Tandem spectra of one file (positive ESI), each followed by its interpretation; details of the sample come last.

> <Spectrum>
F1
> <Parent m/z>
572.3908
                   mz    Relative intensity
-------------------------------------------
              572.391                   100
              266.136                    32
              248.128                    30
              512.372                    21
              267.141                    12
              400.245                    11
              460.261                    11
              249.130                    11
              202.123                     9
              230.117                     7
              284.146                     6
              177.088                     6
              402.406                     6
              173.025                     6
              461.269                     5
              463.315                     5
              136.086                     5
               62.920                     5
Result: Fragments with one fitting formula: 136.086 C7H10N3+. No formula scored well. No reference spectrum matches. It comes off at 9.1 min.

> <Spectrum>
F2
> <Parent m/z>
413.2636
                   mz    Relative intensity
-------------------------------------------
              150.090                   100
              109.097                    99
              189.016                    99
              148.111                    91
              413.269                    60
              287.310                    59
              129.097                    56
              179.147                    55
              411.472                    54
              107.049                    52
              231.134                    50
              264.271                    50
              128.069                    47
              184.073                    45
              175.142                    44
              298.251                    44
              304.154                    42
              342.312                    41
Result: No formula scored well. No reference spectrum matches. It comes off at 8.8 min.

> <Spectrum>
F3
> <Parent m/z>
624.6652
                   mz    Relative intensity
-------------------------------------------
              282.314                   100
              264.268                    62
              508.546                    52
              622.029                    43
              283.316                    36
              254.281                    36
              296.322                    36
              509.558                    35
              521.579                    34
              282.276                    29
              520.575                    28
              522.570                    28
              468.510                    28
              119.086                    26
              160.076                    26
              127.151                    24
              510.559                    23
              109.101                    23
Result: Tentative composition C41H86NO2+. Much of the strong signal is not assigned to this ion. It comes off at 12.5 min.

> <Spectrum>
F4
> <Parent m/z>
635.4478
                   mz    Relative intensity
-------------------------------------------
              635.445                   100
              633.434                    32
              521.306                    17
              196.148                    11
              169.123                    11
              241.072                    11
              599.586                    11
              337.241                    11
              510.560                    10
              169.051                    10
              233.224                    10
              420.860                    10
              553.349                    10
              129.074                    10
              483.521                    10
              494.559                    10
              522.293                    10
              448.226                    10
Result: Fragments with one fitting formula: 169.123 C10H17O2+. No formula scored well. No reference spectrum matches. It comes off at 9.9 min.

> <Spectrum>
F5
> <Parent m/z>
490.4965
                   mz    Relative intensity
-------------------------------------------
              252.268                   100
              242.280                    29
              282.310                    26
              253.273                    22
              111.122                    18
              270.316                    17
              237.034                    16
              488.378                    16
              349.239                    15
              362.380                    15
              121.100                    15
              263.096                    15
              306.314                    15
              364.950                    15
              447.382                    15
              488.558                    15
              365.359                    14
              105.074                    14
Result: Fragments with one fitting formula: 121.100 C9H13+. Candidate ion formulas, none certain: C33H64NO+ 0.12. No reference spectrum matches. It comes off at 11.4 min.

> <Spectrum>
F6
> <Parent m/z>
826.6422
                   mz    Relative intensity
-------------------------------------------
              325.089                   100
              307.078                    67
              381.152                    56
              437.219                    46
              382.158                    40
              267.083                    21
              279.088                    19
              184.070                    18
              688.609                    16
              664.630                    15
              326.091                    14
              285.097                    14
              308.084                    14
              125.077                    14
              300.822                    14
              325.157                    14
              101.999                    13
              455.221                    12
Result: No formula scored well. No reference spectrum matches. It comes off at 11.5 min.

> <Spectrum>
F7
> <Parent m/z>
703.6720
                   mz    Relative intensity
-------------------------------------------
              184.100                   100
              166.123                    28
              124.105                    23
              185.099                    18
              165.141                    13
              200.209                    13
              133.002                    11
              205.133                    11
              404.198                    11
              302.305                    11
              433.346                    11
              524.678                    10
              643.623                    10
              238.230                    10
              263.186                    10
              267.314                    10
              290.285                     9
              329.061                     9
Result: Candidate ion formulas, none certain: C45H87N2O3+ 0.44. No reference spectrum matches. It comes off at 12.9 min.

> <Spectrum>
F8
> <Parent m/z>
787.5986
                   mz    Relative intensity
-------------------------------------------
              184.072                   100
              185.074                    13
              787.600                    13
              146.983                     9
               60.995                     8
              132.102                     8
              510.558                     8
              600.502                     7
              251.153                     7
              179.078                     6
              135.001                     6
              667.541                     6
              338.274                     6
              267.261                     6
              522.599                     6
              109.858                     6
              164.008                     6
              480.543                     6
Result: Likely formula C43H80NO8P ([M+NH4]+, ion C43H84N2O8P+). Class: Glycerophospholipids. It comes off at 12.6 min.
Peak assignments: 132.102 = C6H14NO2+ | 146.983 = C4H4O4P+ | 184.072 = C9H12O4+• | 510.558 = C34H72NO+ | 522.599 = C36H76N+ | 787.600 = precursor

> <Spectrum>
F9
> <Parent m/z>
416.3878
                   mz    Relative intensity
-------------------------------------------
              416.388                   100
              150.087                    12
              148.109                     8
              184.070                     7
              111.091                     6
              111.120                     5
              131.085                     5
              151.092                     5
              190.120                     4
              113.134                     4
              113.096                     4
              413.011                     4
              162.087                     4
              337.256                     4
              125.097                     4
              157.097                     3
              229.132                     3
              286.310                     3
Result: Fragments with one fitting formula: 131.085 C10H11+, 125.097 C8H13O+. No formula scored well. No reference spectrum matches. It comes off at 8.7 min.

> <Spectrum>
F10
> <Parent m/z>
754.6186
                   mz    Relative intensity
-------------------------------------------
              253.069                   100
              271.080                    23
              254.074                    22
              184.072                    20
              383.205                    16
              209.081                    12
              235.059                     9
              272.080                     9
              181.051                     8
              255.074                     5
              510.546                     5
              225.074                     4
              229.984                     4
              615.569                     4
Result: Tentative composition C44H84NO8+. It comes off at 12.2 min.
Peak assignments: 184.072 = C9H12O4+• | 209.081 = C11H13O4+ | 225.074 = C11H13O5+ | 235.059 = C12H11O5+ | 253.069 = C12H13O6+ | 271.080 = C12H15O7+ | 383.205 = C20H31O7+ | 615.569 = C41H75O3+

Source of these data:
Source given for the study: Pseudomonas aeruginosa group
Instrument: maXis
Material: sputum (uncultured)
Health: cystic fibrosis
Project: WinCF pH Experiments
